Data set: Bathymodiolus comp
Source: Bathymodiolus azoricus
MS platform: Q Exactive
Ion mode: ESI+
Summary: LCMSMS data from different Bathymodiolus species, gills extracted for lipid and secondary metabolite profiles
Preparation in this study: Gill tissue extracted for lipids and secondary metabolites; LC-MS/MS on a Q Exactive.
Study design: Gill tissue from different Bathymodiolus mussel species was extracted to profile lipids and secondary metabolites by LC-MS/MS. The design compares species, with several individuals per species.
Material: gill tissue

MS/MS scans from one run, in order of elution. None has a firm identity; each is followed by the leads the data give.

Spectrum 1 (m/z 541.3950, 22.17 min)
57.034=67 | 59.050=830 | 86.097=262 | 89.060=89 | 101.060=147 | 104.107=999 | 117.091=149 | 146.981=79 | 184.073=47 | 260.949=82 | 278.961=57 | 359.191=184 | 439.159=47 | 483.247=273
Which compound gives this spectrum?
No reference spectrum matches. Formula: undetermined. Fragments with one fitting formula: 117.091 C6H13O2+, 104.107 C5H14NO+, 101.060 C5H9O2+, 89.060 C4H9O2+, 86.097 C5H12N+, 59.050 C3H7O+, 57.034 C3H5O+.

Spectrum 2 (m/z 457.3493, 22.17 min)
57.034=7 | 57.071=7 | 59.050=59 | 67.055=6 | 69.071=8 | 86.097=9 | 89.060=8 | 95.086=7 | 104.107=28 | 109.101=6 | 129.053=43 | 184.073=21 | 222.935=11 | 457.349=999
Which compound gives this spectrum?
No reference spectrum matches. Formula: undetermined. Fragments with one fitting formula: 109.101 C8H13+, 104.107 C5H14NO+, 95.086 C7H11+, 89.060 C4H9O2+, 86.097 C5H12N+, 69.071 C5H9+, 67.055 C5H7+, 59.050 C3H7O+, 57.071 C4H9+, 57.034 C3H5O+.

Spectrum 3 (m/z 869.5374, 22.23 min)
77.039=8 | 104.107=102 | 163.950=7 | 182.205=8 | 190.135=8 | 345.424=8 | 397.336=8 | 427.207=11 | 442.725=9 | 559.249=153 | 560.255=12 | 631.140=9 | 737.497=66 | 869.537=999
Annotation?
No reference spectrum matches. Formula: undetermined. Mass differences fit C5H8O4 to 737.497. Fragments with one fitting formula: 104.107 C5H14NO+, 77.039 C6H5+.

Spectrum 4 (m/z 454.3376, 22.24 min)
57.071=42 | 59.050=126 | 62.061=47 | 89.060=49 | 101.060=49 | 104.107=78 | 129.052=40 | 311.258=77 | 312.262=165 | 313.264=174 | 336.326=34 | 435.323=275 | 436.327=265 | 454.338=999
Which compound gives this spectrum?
Tentative composition C22H48NO8+. This spectrum alone may not be enough to confirm it.

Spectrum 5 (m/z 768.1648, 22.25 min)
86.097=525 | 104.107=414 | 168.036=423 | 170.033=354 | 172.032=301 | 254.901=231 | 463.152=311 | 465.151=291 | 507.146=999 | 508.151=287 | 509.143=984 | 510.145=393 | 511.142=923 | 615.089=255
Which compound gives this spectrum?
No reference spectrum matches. Formula: undetermined. Fragments with one fitting formula: 104.107 C5H14NO+, 86.097 C5H12N+.

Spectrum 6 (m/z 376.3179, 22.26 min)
57.071=30 C4H9+ | 69.070=51 C5H9+ | 81.071=25 C6H9+ | 83.086=49 C6H11+ | 86.097=30 C5H12N+ | 90.977=30 | 95.086=47 C7H11+ | 104.107=66 C5H14NO+ | 168.036=25 | 272.874=54 | 315.223=23 | 336.802=127 | 362.784=48 | 376.319=999 C22H43NNaO2+ precursor
What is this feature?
Ion C22H43NNaO2+, likely [M+Na]+ of C22H43NO2; structure open. Another ion of the same compound would help confirm this.

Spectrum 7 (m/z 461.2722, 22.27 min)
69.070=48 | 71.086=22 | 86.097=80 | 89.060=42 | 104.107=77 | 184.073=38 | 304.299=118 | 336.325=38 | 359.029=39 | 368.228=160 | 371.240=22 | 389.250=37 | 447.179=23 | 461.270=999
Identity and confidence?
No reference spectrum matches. Formula: undetermined. Fragments with one fitting formula: 104.107 C5H14NO+, 89.060 C4H9O2+, 86.097 C5H12N+, 71.086 C5H11+, 69.070 C5H9+.

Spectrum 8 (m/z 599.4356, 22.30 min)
57.034=65 C3H5O+ | 59.050=999 C3H7O+ | 86.097=59 | 87.045=41 C4H7O2+ | 88.093=44 | 89.060=223 C4H9O2+ | 101.060=241 C5H9O2+ | 104.107=245 | 117.091=248 C6H13O2+ | 321.955=43 | 364.010=42 | 448.485=43 | 491.275=57 | 497.116=277
Annotation?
Tentatively CC(O)COC(C)COC(C)COC(C)COC(C)COCC(C)OCC(C)OCC(C)OCC(C)OCC(C)O or a related isomer (C30H62O11, [M+H]+). Likely class: Organooxygen compounds.
Candidates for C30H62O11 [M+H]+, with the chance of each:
PPG (10), CC(O)COC(C)COC(C)COC(C)COC(C)COC(C)COC(C)COC(C)COC(C)COC(C)CO: 0.30
CC(O)COC(C)COC(C)COC(C)COC(C)COCC(C)OCC(C)OCC(C)OCC(C)OCC(C)O: 0.09
something else: 0.61

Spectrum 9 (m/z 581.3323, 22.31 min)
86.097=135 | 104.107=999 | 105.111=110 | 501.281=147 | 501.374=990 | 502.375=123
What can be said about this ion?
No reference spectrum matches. Formula: undetermined. Fragments with one fitting formula: 104.107 C5H14NO+, 86.097 C5H12N+.

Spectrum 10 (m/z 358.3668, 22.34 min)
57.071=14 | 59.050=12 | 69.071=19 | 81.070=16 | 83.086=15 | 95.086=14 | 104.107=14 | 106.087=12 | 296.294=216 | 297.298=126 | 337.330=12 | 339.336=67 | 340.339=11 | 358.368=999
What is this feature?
Tentative composition C22H48NO2+. A better scan would help confirm this.

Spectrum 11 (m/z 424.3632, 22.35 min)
57.034=79 C3H5O+ | 57.071=116 C4H9+ | 59.050=999 C3H7O+ | 69.071=60 C5H9+ | 71.086=102 C5H11+ | 85.102=82 C6H13+ | 89.060=400 | 101.060=68 C5H9O2+ | 104.107=78 | 117.091=221 C6H13O2+ | 133.086=189 | 184.074=69 | 365.194=69 | 388.357=65
Annotation?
Tentative composition C22H50NO6+. Another ion of the same compound would help confirm this.

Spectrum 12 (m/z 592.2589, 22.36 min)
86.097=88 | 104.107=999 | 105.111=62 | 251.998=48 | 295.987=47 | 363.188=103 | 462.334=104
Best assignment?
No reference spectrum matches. Formula: undetermined. Fragments with one fitting formula: 104.107 C5H14NO+, 86.097 C5H12N+.

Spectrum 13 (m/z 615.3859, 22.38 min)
59.050=170 C3H7O+ | 86.097=51 | 89.060=109 | 104.107=131 | 457.256=139 C25H38NaO6+ (loss of C9H18O2) | 581.378=72 | 583.360=999 C33H52NaO7+ (loss of CH4O) | 584.361=120 | 597.376=79 C34H54NaO7+ (loss of H2O) | 598.382=55 | 615.387=383 C34H56NaO8+ precursor
Which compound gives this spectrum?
Tentative composition C34H56NaO8+.

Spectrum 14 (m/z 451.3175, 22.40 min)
62.061=18 | 311.258=131 C19H35O3+ (loss of C4H13O3P) | 451.318=999 C23H48O6P+ precursor
Which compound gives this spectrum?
Tentative composition C23H48O6P+. Another ion of the same compound would help confirm this.

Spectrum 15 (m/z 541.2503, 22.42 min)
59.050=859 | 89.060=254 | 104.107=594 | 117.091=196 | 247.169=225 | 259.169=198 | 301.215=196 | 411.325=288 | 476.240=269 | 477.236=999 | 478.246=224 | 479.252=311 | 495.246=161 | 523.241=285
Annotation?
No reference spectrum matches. Tentative formulas, best first: C24H37N4O10+ (86% of fragment height); C27H38N2NaO8+ (87% of fragment height). If right, neutral C24H36N4O10, [M+H]+. Assuming C24H37N4O10+: peaks explained: 523.241 C24H35N4O9+, 495.246 C23H35N4O8+, 479.252 C23H35N4O7+, 477.236 C23H33N4O7+, 117.091 C6H13O2+, 104.107 C5H14NO+, 89.060 C4H9O2+, 59.050 C3H7O+. Mass differences fit H2O to 523.241, CH2O2 to 495.246, CH2O2 + H2O to 477.236.
